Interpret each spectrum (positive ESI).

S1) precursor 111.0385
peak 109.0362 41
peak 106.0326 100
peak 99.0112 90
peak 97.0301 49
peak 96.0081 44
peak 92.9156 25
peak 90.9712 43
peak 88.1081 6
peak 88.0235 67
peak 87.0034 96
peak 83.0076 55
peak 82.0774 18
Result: Mass differences fit C2H4 to 83.0076. RT = 3.6 min

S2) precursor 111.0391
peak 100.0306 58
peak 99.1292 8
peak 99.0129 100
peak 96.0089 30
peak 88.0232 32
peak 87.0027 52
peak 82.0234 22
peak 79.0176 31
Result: Unassigned. RT = 3.5 min

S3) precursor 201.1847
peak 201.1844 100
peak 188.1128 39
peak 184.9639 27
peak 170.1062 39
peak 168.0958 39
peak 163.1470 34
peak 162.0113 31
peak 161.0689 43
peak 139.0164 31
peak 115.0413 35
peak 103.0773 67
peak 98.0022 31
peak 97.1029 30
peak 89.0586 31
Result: Best ion formula, uncertain: C12H25O2+. This scan alone may not settle the call. Much of the strong signal is not assigned to this ion. RT = 3.7 min

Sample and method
Organism listed for the study: Homo sapiens
MS platform: maXis
Study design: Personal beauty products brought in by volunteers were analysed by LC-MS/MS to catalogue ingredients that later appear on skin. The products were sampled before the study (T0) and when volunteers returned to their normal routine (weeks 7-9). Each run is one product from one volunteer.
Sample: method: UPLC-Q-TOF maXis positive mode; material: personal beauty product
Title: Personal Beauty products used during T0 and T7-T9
